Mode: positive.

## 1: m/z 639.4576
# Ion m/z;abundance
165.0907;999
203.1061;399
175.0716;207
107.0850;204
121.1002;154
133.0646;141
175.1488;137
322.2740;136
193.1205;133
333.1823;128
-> Low-mass fragments fit 165.0907 C10H13O2+, 107.0850 C8H11+. Elutes at 17.1 min.

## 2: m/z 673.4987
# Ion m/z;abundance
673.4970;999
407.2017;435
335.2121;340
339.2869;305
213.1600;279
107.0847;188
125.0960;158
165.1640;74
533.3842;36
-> Low-mass fragments fit 125.0960 C8H13O+, 107.0847 C8H11+. Elutes at 17.3 min.

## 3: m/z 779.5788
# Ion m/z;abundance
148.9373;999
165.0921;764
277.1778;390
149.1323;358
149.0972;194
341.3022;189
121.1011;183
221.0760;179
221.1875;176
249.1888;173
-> Low-mass fragments fit 149.1323 C11H17+. Elutes at 17.3 min.

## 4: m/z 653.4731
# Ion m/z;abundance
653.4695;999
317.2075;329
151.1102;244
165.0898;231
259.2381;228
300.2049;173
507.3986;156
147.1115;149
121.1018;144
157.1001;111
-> Low-mass fragments fit 157.1001 C12H13+, 147.1115 C6H15N2O2+. Elutes at 17.4 min.

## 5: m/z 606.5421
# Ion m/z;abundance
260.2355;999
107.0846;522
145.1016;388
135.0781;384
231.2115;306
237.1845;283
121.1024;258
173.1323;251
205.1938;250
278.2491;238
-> Low-mass fragments fit 107.0846 C8H11+. Elutes at 17.5 min.

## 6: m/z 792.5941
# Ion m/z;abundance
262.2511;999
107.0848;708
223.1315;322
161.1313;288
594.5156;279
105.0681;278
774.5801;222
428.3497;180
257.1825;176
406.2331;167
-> Precursor loses H2O to 774.5801. Low-mass fragments fit 161.1313 C12H17+, 107.0848 C8H11+. Elutes at 17.5 min.

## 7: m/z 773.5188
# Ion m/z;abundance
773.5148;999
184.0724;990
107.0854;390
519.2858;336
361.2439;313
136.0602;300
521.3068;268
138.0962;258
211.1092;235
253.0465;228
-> Low-mass fragments fit 107.0854 C8H11+. Elutes at 17.5 min.

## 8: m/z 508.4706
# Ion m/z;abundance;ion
250.2509;999;C17H32N+
238.2508;252;C16H32N+
254.2083;165;
107.0830;116;
268.2655;88;
251.2579;81;
199.1478;58;C15H19+
110.0954;51;C7H12N+
137.1350;49;
-> Probably Cer 32:2;O2, C32H61NO3, as [M+H]+. Confidence 0.88. Elutes at 17.6 min.

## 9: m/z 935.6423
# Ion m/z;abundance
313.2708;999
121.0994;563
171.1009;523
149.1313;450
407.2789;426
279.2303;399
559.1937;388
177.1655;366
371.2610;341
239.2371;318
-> Low-mass fragments fit 171.1009 C9H15O3+, 149.1313 C11H17+. Elutes at 17.6 min.

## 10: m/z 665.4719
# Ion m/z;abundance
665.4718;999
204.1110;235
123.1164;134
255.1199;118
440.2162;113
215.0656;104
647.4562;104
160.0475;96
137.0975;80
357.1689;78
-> Low-mass fragments fit 123.1164 C9H15+. Elutes at 17.6 min.

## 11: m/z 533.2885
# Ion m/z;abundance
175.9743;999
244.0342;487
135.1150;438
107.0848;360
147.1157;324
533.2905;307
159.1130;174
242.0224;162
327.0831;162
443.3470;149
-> Low-mass fragments fit 147.1157 C11H15+, 107.0848 C8H11+. Elutes at 17.7 min.

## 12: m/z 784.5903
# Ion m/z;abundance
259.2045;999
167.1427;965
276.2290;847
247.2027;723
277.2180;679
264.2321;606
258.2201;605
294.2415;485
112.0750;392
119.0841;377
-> Low-mass fragments fit 167.1427 C11H19O+, 112.0750 C6H10NO+. Elutes at 17.7 min.

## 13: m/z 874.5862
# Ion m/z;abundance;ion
125.0952;999;C8H13O+
291.1943;783;C18H27O3+
167.1059;194;C10H15O2+
129.0906;153;C7H13O2+
309.2061;128;C21H27NO+•
249.1829;126;C16H25O2+
181.1228;121;
247.1693;118;
273.1805;107;
191.1410;74;
-> Likely formula C46H80O14 ([M+NH4]+, ion C46H84NO14+). Confidence 0.74. Elutes at 17.7 min.
Structure candidates for C46H80O14 [M+NH4]+, most likely first: CCCC1(C2OC(C3OC(O)(CO)C(C)CC3C)CC2C)CC(OC2CCC(OC)C(C)O2)C(C2(C)CCC3(CC(OC)C(C)C(C(C)C(OC)C(CC)C(=O)O)O3)O2)O1, p=13%; not listed, p=87%

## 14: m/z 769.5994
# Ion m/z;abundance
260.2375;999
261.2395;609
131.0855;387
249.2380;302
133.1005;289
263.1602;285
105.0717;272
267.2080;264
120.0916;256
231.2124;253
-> Ion formula probably C44H82NO9+. The selected precursor is its M+1 isotope peak. Elutes at 17.7 min.

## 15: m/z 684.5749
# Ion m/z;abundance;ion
282.2788;999;C18H36NO+
264.2673;500;C18H34N+
236.1473;462;C10H22NO5+
684.5696;446;precursor
474.3767;423;C26H52NO6+
446.3459;372;C24H48NO6+
300.2907;277;
456.3581;180;
175.1488;151;
144.0997;134;
-> Ion formula probably C40H78NO7+. Elutes at 17.8 min.

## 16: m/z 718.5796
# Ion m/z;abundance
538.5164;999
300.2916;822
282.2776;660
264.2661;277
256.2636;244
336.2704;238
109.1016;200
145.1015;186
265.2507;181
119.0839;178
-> Likely formula C40H79NO9 ([M+H]+, ion C40H80NO9+). Elutes at 17.8 min.

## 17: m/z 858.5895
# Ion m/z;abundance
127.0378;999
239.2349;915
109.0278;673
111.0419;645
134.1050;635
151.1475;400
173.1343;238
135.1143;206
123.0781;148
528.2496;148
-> Low-mass fragments fit 151.1475 C11H19+, 109.0278 C6H5O2+. Elutes at 17.8 min.

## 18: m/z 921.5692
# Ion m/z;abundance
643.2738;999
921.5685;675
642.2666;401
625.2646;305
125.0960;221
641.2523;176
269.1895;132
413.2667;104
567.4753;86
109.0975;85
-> Low-mass fragments fit 125.0960 C8H13O+. Elutes at 17.8 min.

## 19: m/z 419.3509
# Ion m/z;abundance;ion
153.0539;999;C8H9O3+
125.0590;190;C7H9O2+
139.0373;112;C7H7O3+
149.0214;66;
239.1747;38;
205.1216;33;
-> Ion formula probably C27H47O3+. Confidence 0.86. Elutes at 17.8 min.

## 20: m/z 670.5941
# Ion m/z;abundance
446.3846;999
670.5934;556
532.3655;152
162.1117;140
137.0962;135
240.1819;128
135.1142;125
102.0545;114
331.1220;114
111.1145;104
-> Low-mass fragments fit 162.1117 C7H16NO3+, 102.0545 C4H8NO2+. Elutes at 18.0 min.

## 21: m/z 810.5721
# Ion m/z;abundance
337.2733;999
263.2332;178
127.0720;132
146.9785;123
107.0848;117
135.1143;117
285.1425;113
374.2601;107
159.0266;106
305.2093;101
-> Low-mass fragments fit 107.0848 C8H11+. Elutes at 18.0 min.

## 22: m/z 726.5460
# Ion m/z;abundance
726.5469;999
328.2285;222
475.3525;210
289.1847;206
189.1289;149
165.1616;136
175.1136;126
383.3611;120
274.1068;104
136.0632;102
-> Composition C39H77NNaO9+; not identified further. Another ion of the same compound would help confirm this. Elutes at 18.0 min.

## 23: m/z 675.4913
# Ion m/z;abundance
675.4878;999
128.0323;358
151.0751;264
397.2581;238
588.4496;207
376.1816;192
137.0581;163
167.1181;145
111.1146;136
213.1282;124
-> Ion formula probably C37H68N2NaO7+. Another ion of the same compound would help confirm this. Elutes at 18.1 min.

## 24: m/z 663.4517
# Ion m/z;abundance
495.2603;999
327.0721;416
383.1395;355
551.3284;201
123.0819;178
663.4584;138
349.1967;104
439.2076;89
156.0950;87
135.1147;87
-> Ion formula probably C42H64O4P+. This spectrum alone may not be enough to confirm it. Some main peaks are unassigned, so the spectrum may be mixed. Elutes at 18.1 min.

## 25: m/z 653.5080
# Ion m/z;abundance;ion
145.0602;999;C5H9N2O3+
106.0493;446;C3H8NO3+
280.2645;168;
243.1367;157;C16H19O2+
121.0994;128;
266.2487;106;
140.0328;103;C6H6NO3+
135.0818;100;
109.1001;100;C8H13+
149.1354;95;
-> Likely formula C37H68N2O7 ([M+H]+, ion C37H69N2O7+). Confidence 0.76. Elutes at 18.1 min.
Structure candidates for C37H68N2O7 [M+H]+, most likely first: CC(C)CCCCCCCC=CCCC(=O)OC(CCCCCCCCCCCC(C)C)CC(=O)NCC(=O)NC(CO)C(=O)O, p=37%; CCCCCC=CCCCCCCCC(=O)OC(CCCCCCCC)CCCCCCCC(=O)NCC(=O)NC(CO)C(=O)O, p=6%; not listed, p=57%

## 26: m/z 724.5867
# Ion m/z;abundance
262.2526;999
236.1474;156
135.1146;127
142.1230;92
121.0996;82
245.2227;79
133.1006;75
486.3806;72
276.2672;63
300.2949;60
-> Unassigned. Elutes at 18.2 min.

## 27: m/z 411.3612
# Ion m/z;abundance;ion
109.0646;999;C7H9O+
149.0967;162;
159.1152;125;C12H15+
171.1140;114;
123.0819;96;
149.1311;81;C11H17+
119.0839;70;
161.1346;64;
195.1142;58;
147.1241;41;
-> Ion formula probably C29H47O+. Likely class: Steroids and steroid derivatives. Confidence 0.74. Elutes at 18.2 min.
Structure candidates for C29H46O [M+H]+, most likely first: Stigmasta-4,22-dien-3-one, CCC(C=CC(C)C1CCC2C3CCC4=CC(=O)CCC4(C)C3CCC12C)C(C)C, p=30%; C=C(CCC(C)C1CCC2C3CCC4=CC(=O)CCC4(C)C3CCC12C)C(C)CC, p=6%; CC=C(CCC(C)C1CCC2C3CCC4=CC(=O)CCC4(C)C3CCC12C)C(C)C, p=4%; not listed, p=60%

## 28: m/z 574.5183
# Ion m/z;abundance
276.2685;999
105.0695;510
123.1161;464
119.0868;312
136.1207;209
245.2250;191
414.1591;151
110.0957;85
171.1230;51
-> Ion formula probably C37H68NO3+. Elutes at 18.2 min.

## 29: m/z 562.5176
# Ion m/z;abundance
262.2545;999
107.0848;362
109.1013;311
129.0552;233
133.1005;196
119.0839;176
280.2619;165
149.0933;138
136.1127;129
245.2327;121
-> Composition C36H68NO3+; not identified further. Elutes at 18.2 min.

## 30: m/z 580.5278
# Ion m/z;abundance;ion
262.2522;999;C18H32N+
250.2526;152;C17H32N+
119.0846;121;C9H11+
280.2655;114;
168.1339;102;
107.0848;92;C8H11+
121.0995;70;
254.1587;62;
245.2243;57;C18H29+
133.1003;54;
-> Likely formula C36H69NO4 ([M+H]+, ion C36H70NO4+). Likely class: Fatty Acyls. Confidence 0.95. Elutes at 18.3 min.

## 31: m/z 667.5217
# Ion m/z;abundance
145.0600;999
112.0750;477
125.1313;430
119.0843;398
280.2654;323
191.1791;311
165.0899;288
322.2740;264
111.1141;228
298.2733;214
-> Low-mass fragments fit 145.0600 C5H9N2O3+, 125.1313 C9H17+, 112.0750 C6H10NO+. Elutes at 18.5 min.

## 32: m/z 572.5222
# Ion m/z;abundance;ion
282.2773;999;C18H36NO+
264.2668;354;C18H34N+
252.2444;174;
153.1275;166;C10H17O+
536.4962;150;
121.0994;147;
-> Tentatively the lipid Cer 34:0;O4 (C34H69NO5, [M+H]+). Confidence 0.55. Elutes at 18.5 min.

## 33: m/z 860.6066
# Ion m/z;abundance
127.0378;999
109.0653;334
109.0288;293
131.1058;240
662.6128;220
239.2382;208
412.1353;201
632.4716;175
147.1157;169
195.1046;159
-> Low-mass fragments fit 147.1157 C11H15+, 131.1058 C7H15O2+. Elutes at 18.5 min.

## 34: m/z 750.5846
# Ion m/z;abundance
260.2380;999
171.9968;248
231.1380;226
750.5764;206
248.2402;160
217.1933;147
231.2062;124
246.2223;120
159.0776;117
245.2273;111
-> Ion formula probably C44H80NO8+. Elutes at 18.5 min.

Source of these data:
Sample origin: Oldenlandia diffusa
MS platform: 6545 Q-TOF LC/MS
Study design: Herbal medicine extract of Oldenlandia diffusa (BHSSC) was prepared with 50% ethanol and profiled by LC-Q-TOF in positive ion mode. Five replicate data-dependent acquisition runs are provided with no comparison groups.
Preparation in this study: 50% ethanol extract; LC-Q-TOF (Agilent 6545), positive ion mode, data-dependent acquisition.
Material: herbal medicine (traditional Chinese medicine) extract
Extract: 50% ethanol
Data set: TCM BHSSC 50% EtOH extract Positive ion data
